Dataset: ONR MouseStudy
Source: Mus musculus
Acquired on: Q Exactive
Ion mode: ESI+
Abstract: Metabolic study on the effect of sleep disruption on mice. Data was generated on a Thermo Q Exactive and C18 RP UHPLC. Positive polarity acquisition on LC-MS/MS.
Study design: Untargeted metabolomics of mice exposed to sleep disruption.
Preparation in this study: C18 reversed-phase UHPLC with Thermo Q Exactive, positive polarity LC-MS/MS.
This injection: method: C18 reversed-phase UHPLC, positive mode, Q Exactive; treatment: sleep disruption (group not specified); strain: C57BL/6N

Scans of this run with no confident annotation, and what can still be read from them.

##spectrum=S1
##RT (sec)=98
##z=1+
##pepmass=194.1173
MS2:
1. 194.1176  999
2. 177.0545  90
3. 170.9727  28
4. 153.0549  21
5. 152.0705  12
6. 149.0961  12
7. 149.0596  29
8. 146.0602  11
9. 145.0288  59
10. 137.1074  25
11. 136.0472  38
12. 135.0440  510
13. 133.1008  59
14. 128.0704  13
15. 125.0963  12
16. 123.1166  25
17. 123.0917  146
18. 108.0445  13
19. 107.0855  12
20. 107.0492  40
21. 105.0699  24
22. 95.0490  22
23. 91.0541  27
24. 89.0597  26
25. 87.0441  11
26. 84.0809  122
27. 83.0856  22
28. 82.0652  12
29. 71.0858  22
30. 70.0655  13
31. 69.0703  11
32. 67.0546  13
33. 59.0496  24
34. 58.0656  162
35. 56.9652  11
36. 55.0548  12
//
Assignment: Likely formula C11H15NO2 ([M+H]+, ion C11H16NO2+). Estimated probability 0.83.
Peak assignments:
- 58.0656 C3H8N+
- 59.0496 C3H7O+
- 71.0858 C5H11+
- 83.0856 C6H11+
- 84.0809 C5H10N+
- 91.0541 C7H7+
- 95.0490 C6H7O+ loss of C5H9NO
- 105.0699 C8H9+ loss of C3H7NO2
- 107.0492 C7H7O+ loss of C4H9NO
- 123.1166 C9H15+ loss of C2HNO2
- 135.0440 C8H7O2+ loss of C3H9N
- 149.0596 C9H9O2+ loss of C2H7N
- 194.1176 precursor

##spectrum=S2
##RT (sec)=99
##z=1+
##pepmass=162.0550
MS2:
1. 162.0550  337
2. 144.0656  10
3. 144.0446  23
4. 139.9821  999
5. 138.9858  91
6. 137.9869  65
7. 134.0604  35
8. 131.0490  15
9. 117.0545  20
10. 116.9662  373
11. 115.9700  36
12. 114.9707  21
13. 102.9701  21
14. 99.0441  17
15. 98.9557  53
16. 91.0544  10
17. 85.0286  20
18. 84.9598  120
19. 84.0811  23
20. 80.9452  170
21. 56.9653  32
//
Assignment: Reads as magnesium adduct ion (MgC3H12N3OS+). Estimated probability 0.56.

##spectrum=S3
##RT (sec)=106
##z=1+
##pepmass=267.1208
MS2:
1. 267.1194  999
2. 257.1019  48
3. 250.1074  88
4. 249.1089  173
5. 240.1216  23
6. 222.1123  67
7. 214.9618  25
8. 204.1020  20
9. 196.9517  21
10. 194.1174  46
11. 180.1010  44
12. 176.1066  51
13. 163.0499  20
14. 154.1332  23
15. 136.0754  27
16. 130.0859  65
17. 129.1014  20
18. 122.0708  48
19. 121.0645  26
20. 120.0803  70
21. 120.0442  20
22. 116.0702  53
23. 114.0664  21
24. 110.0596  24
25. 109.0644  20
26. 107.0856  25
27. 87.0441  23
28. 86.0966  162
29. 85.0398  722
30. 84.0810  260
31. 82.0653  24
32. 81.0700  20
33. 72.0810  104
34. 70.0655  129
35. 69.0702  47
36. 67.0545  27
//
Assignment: Formula candidates: C10H15N6O3+ 0.53. The first would be C10H14N6O3 as [M+H]+. Under C10H15N6O3+: assigned ions: 249.1089 C10H13N6O2+, 130.0859 C6H12NO2+, 122.0708 C6H8N3+, 116.0702 C5H10NO2+, 86.0966 C5H12N+, 85.0398 C3H5N2O+, 84.0810 C5H10N+, 72.0810 C4H10N+, 70.0655 C4H8N+, 69.0702 C5H9+.

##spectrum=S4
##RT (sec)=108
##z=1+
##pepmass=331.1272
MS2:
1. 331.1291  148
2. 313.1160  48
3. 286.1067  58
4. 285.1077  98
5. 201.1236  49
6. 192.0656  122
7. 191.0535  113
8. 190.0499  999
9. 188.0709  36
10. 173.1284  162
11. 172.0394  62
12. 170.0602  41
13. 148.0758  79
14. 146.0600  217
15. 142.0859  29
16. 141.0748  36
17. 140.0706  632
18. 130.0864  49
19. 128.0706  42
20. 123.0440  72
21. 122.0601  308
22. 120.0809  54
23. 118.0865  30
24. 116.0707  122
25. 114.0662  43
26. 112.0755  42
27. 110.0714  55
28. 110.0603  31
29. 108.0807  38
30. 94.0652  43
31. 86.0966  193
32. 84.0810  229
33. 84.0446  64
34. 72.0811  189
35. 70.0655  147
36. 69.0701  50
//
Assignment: Tentative composition C17H19N2O5+. Estimated probability 0.50.
Peak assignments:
- 69.0701 C5H9+
- 70.0655 C4H8N+
- 72.0811 C4H10N+
- 84.0446 C4H6NO+
- 84.0810 C5H10N+
- 86.0966 C5H12N+
- 94.0652 C6H8N+
- 112.0755 C6H10NO+
- 116.0707 C5H10NO2+
- 120.0809 C8H10N+
- 122.0601 C7H8NO+
- 123.0440 C7H7O2+
- 128.0706 C6H10NO2+
- 130.0864 C6H12NO2+
- 140.0706 C7H10NO2+
- 146.0600 C9H8NO+
- 148.0758 C9H10NO+
- 170.0602 C11H8NO+
- 172.0394 C10H6NO2+
- 190.0499 C10H8NO3+
- 192.0656 C10H10NO3+
- 286.1067 C16H16NO4+ loss of CH3NO
- 331.1291 precursor

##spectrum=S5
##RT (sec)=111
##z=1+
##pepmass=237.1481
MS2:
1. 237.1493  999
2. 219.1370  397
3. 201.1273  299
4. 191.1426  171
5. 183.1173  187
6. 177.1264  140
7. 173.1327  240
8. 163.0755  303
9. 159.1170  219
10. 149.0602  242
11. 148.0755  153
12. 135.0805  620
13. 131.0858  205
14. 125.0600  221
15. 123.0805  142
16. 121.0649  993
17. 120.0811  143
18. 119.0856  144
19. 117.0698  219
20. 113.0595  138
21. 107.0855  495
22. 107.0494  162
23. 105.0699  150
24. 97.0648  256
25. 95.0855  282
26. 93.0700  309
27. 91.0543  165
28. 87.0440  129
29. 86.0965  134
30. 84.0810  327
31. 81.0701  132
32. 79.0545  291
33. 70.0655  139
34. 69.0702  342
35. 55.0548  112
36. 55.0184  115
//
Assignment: Losses from the precursor: H2O to 219.1370, 2 H2O to 201.1273, 3 H2O to 183.1173, CH2O2 + H2O to 173.1327. By mass alone: 173.1327 C13H17+, 159.1170 C12H15+, 131.0858 C10H11+, 119.0856 C9H11+, 117.0698 C9H9+, 107.0855 C8H11+, 105.0699 C8H9+, 95.0855 C7H11+, 93.0700 C7H9+, 91.0543 C7H7+, 87.0440 C4H7O2+, 86.0965 C5H12N+, 84.0810 C5H10N+, 81.0701 C6H9+, 79.0545 C6H7+, 70.0655 C4H8N+, 69.0702 C5H9+, 55.0548 C4H7+, 55.0184 C3H3O+. Often a marker: 91.0543 (benzyl or tropylium), 84.0810 (lysine or pipecolate immonium); isomers are possible.

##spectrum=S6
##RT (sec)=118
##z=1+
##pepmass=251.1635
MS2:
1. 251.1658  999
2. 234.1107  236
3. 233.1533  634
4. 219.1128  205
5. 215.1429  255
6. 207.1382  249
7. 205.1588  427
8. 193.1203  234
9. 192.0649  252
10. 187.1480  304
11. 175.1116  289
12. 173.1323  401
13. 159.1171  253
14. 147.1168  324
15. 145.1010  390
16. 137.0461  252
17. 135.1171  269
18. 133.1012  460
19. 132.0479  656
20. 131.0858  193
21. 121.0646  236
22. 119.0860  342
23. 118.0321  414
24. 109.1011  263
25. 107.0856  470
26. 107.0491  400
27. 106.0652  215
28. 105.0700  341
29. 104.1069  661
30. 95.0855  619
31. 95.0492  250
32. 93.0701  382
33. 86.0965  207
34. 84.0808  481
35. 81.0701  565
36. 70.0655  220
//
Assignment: Losses from the precursor: H2O to 233.1533, 2 H2O to 215.1429, CH2O2 to 205.1588, CH2O2 + H2O to 187.1480. By mass alone: 173.1323 C13H17+, 159.1171 C12H15+, 147.1168 C11H15+, 145.1010 C11H13+, 135.1171 C10H15+, 131.0858 C10H11+, 119.0860 C9H11+, 109.1011 C8H13+, 107.0856 C8H11+, 105.0700 C8H9+, 104.1069 C5H14NO+, 95.0855 C7H11+, 93.0701 C7H9+, 86.0965 C5H12N+, 84.0808 C5H10N+, 81.0701 C6H9+, 70.0655 C4H8N+. Often a marker: 104.1069 (choline), 86.0965 (leucine or isoleucine immonium), 84.0808 (lysine or pipecolate immonium); isomers are possible.

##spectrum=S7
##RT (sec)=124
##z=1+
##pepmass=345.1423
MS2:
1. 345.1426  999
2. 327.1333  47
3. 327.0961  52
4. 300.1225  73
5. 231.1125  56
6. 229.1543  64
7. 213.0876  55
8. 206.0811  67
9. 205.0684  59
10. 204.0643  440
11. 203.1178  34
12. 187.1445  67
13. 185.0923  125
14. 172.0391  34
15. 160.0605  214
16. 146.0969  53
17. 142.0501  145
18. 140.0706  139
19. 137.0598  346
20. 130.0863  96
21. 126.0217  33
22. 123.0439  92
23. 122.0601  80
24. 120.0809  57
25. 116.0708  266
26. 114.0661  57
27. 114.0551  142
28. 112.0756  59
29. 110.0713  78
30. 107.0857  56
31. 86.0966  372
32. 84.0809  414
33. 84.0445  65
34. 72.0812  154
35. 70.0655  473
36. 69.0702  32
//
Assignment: Tentative composition C16H22N2NaO5+. This ion alone may not settle the call. Estimated probability 0.55.
Peak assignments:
- 69.0702 C5H9+
- 70.0655 C4H8N+
- 72.0812 C4H10N+
- 84.0445 C4H6NO+
- 84.0809 C5H10N+
- 86.0966 C5H12N+
- 107.0857 C8H11+
- 112.0756 C6H10NO+
- 114.0551 C5H8NO2+
- 116.0708 C5H10NO2+
- 120.0809 C8H10N+
- 122.0601 C7H8NO+
- 123.0439 C7H7O2+
- 130.0863 C6H12NO2+
- 137.0598 C8H9O2+
- 140.0706 C7H10NO2+
- 142.0501 C6H8NO3+
- 146.0969 C10H12N+
- 160.0605 C6H10NO4+
- 172.0391 C10H6NO2+
- 185.0923 C8H13N2O3+
- 203.1178 C12H15N2O+
- 206.0811 C11H12NO3+
- 231.1125 C13H15N2O2+
- 300.1225 C15H19NNaO4+ loss of CH3NO
- 327.1333 C16H20N2NaO4+ loss of H2O
- 345.1426 precursor

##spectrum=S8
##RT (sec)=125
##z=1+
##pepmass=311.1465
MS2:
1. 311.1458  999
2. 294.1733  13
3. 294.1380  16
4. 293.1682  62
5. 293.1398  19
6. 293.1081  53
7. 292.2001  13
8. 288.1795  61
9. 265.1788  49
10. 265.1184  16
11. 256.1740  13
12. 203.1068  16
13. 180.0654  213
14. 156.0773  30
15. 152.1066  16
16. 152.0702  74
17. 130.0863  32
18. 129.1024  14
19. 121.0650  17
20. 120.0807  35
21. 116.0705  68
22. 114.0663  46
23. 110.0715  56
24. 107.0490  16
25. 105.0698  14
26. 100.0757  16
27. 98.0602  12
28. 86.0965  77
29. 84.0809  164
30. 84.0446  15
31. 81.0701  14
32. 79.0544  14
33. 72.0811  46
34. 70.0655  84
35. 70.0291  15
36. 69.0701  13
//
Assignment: Tentative composition C12H19N6O4+. This spectrum alone may not be enough to confirm it. Estimated probability 0.62.
Possible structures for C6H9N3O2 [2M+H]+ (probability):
- histidine, NC(Cc1c[nH]cn1)C(=O)O: 0.30
- other: 0.70
Peak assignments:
- 69.0701 C5H9+
- 70.0291 C3H4NO+
- 70.0655 C4H8N+
- 72.0811 C4H10N+
- 79.0544 C6H7+
- 81.0701 C6H9+
- 84.0446 C4H6NO+
- 84.0809 C5H10N+
- 86.0965 C5H12N+
- 98.0602 C5H8NO+
- 100.0757 C5H10NO+
- 105.0698 C8H9+
- 107.0490 C7H7O+
- 110.0715 C5H8N3+
- 114.0663 C4H8N3O+
- 116.0705 C5H10NO2+
- 120.0807 C8H10N+
- 121.0650 C8H9O+
- 129.1024 C6H13N2O+
- 130.0863 C6H12NO2+
- 152.0702 C8H10NO2+
- 152.1066 C9H14NO+
- 156.0773 C6H10N3O2+
- 180.0654 C9H10NO3+
- 311.1458 precursor

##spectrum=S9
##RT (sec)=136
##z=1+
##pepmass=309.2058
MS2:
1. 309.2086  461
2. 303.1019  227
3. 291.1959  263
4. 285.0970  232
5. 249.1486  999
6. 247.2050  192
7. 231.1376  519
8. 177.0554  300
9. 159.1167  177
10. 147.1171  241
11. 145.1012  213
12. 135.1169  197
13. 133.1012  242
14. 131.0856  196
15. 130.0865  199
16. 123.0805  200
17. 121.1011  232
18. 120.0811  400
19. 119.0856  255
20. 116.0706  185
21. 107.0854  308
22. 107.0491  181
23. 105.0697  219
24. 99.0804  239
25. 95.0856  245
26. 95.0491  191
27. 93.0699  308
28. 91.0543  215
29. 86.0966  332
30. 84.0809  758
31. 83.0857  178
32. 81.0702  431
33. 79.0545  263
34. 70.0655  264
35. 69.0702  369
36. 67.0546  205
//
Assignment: Losses from the precursor: H2O to 291.1959. By mass alone: 159.1167 C12H15+, 147.1171 C11H15+, 145.1012 C11H13+, 135.1169 C10H15+, 131.0856 C10H11+, 120.0811 C8H10N+, 119.0856 C9H11+, 116.0706 C5H10NO2+, 107.0854 C8H11+, 105.0697 C8H9+, 95.0856 C7H11+, 93.0699 C7H9+, 91.0543 C7H7+, 86.0966 C5H12N+, 84.0809 C5H10N+, 83.0857 C6H11+, 81.0702 C6H9+, 79.0545 C6H7+, 70.0655 C4H8N+, 69.0702 C5H9+, 67.0546 C5H7+. Often a marker: 120.0811 (phenylalanine immonium), 91.0543 (benzyl or tropylium), 86.0966 (leucine or isoleucine immonium); isomers are possible.

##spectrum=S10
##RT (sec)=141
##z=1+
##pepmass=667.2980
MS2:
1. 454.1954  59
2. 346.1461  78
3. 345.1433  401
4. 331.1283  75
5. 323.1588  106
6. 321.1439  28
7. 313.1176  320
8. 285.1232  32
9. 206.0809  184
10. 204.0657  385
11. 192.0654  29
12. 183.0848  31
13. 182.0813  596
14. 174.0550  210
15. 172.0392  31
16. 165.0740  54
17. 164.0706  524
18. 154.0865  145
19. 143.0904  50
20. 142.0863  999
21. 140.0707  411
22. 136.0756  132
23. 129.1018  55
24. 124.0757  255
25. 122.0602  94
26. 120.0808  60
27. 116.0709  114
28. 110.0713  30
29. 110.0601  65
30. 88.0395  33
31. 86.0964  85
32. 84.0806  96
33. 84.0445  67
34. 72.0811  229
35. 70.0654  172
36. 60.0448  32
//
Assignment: Tentative composition C34H43N4O10+. Estimated probability 0.59.
Peak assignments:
- 70.0654 C4H8N+
- 72.0811 C4H10N+
- 84.0445 C4H6NO+
- 84.0806 C5H10N+
- 86.0964 C5H12N+
- 110.0601 C6H8NO+
- 116.0709 C5H10NO2+
- 120.0808 C8H10N+
- 122.0602 C7H8NO+
- 124.0757 C7H10NO+
- 129.1018 C6H13N2O+
- 136.0756 C8H10NO+
- 140.0707 C7H10NO2+
- 142.0863 C7H12NO2+
- 154.0865 C8H12NO2+
- 164.0706 C9H10NO2+
- 174.0550 C10H8NO2+
- 182.0813 C9H12NO3+
- 204.0657 C11H10NO3+
- 206.0809 C11H12NO3+
- 313.1176 C17H17N2O4+
- 323.1588 C16H23N2O5+
- 331.1283 C17H19N2O5+
- 345.1433 C18H21N2O5+
- 454.1954 C24H28N3O6+

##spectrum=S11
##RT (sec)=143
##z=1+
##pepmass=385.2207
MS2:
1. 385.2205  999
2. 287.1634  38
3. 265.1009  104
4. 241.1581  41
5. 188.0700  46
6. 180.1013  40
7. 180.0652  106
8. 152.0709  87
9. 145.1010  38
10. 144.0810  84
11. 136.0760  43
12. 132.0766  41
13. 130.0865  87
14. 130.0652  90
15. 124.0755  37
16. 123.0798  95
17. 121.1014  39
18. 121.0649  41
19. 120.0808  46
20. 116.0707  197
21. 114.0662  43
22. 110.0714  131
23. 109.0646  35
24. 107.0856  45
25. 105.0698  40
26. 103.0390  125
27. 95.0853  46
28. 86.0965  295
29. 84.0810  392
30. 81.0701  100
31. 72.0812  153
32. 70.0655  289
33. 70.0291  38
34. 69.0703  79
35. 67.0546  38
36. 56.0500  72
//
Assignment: By mass alone: 145.1010 C11H13+, 144.0810 C10H10N+, 130.0652 C9H8N+, 120.0808 C8H10N+, 116.0707 C5H10NO2+, 107.0856 C8H11+, 105.0698 C8H9+, 103.0390 C4H7O3+, 95.0853 C7H11+, 86.0965 C5H12N+, 84.0810 C5H10N+, 81.0701 C6H9+, 72.0812 C4H10N+, 70.0655 C4H8N+, 70.0291 C3H4NO+, 69.0703 C5H9+, 67.0546 C5H7+, 56.0500 C3H6N+. Often a marker: 130.0652 (indole methylene), 86.0965 (leucine or isoleucine immonium), 84.0810 (lysine or pipecolate immonium); isomers are possible.

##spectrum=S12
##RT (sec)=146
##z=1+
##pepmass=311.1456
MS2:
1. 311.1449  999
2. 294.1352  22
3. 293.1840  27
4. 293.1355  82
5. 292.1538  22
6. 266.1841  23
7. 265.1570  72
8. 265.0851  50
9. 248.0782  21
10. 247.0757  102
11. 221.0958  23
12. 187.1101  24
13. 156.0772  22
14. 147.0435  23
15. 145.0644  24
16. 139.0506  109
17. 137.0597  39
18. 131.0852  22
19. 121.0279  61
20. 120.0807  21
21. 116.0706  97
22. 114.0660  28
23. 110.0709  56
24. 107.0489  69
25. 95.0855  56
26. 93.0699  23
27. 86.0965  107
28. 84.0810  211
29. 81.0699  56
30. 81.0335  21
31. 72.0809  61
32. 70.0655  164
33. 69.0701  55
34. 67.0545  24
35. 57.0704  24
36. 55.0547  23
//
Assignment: Losses from the precursor: H2O to 293.1355. Formula candidates: C12H19N6O4+ 0.65. The first would be C12H18N6O4 as [M+H]+. Under C12H19N6O4+: assigned ions: 293.1355 C12H17N6O3+, 156.0772 C6H10N3O2+, 139.0506 C6H7N2O2+, 137.0597 C8H9O2+, 121.0279 C7H5O2+, 120.0807 C8H10N+, 116.0706 C5H10NO2+, 114.0660 C4H8N3O+, 110.0709 C5H8N3+, 107.0489 C7H7O+, 95.0855 C7H11+, 93.0699 C7H9+, 86.0965 C5H12N+, 84.0810 C5H10N+, 81.0699 C6H9+, 81.0335 C5H5O+, 72.0809 C4H10N+, 70.0655 C4H8N+, 69.0701 C5H9+, 67.0545 C5H7+, 57.0704 C4H9+, 55.0547 C4H7+.

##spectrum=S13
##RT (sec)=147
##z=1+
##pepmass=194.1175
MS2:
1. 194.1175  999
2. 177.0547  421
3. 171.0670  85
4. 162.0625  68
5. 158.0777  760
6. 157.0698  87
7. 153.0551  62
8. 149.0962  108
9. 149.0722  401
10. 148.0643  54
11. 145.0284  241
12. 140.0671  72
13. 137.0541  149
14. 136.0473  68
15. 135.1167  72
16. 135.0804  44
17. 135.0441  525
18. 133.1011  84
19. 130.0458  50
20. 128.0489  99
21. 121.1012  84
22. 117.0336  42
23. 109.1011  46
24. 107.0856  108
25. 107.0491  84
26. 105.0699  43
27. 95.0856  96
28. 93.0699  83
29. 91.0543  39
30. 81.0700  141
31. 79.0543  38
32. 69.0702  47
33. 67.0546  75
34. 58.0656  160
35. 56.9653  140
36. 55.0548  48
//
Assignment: Likely formula C11H15NO2 ([M+H]+, ion C11H16NO2+). Much of the strong signal is not assigned to this ion.

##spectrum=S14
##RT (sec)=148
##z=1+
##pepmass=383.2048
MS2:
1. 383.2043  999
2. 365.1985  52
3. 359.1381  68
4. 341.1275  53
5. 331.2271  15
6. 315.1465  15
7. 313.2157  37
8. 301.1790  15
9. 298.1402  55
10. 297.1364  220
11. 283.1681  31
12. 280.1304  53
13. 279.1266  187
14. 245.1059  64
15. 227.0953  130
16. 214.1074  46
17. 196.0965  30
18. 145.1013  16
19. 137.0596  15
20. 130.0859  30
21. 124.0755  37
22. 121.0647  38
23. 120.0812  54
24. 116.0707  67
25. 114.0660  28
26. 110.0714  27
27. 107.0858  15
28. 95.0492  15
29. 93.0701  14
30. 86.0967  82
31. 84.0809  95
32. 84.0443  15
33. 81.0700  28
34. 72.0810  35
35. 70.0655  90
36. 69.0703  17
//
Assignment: By mass alone: 145.1013 C11H13+, 120.0812 C8H10N+, 116.0707 C5H10NO2+, 107.0858 C8H11+, 93.0701 C7H9+, 86.0967 C5H12N+, 84.0809 C5H10N+, 84.0443 C4H6NO+, 81.0700 C6H9+, 72.0810 C4H10N+, 70.0655 C4H8N+, 69.0703 C5H9+. Often a marker: 120.0812 (phenylalanine immonium), 86.0967 (leucine or isoleucine immonium), 84.0809 (lysine or pipecolate immonium); isomers are possible.

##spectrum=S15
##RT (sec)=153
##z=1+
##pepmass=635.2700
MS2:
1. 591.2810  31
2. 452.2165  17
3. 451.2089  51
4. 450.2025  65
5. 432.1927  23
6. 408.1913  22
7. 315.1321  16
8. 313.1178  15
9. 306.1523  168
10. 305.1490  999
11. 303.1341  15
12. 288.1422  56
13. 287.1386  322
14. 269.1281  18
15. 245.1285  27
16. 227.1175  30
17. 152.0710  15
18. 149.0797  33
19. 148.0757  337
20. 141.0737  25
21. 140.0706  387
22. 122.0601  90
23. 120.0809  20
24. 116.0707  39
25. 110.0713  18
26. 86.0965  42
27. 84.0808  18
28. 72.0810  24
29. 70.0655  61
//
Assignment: Likely formula C33H38N4O9 ([M+H]+, ion C33H39N4O9+). A better scan would help confirm this. Estimated probability 0.84.
Peak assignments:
- 70.0655 C4H8N+
- 86.0965 C5H12N+
- 122.0601 C7H8NO+
- 140.0706 C7H10NO2+
- 148.0757 C9H10NO+
- 287.1386 C16H19N2O3+
- 305.1490 C16H21N2O4+
- 450.2025 C25H28N3O5+
